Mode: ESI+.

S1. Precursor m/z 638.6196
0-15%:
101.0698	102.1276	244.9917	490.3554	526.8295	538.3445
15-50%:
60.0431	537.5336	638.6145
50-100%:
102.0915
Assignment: Tentative composition C39H80N3O3+. Estimated probability 0.60. Elutes at 547 s.
Peaks:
- 638.6145 precursor
- 537.5336 C34H69N2O2+
- 102.1276 C6H16N+
- 102.0915 C5H12NO+
- 101.0698 C4H9N2O+
- 60.0431 C2H6NO+

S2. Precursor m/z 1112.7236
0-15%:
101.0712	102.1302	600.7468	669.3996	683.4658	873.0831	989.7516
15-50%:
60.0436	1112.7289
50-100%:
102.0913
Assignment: Small ions: 101.0712 C4H9N2O+, 60.0436 C2H6NO+. No formula scored well. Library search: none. Elutes at 555 s.

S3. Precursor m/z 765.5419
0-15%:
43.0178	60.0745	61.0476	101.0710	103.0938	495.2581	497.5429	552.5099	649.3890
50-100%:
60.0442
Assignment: Small ions: 101.0710 C4H9N2O+, 60.0442 C2H6NO+, 43.0178 C2H3O+. No formula scored well. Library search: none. Elutes at 530 s.

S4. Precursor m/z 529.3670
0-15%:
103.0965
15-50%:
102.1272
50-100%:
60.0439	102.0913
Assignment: Small ions: 102.1272 C6H16N+, 60.0439 C2H6NO+. No formula scored well. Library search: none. Elutes at 582 s.

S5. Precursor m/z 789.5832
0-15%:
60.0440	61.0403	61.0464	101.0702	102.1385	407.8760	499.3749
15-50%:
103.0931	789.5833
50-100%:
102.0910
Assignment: Small ions: 101.0702 C4H9N2O+, 60.0440 C2H6NO+. No formula scored well. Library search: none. Elutes at 524 s.

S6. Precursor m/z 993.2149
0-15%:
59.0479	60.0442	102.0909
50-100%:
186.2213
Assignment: Small ions: 60.0442 C2H6NO+, 59.0479 C3H7O+. No formula scored well. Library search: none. Elutes at 532 s.

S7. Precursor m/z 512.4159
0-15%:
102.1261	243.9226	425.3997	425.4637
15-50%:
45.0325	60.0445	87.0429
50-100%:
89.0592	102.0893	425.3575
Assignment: The ion is C26H58NO8+. This scan alone may not settle the call. Estimated probability 0.97. Elutes at 540 s.
Peaks:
- 89.0592 C4H9O2+
- 87.0429 C4H7O2+
- 45.0325 C2H5O+

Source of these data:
Organism or sample type: Thapsia garganica
Preparation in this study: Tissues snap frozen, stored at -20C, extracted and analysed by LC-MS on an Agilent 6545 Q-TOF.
Study: Thapsia Chemical Defense
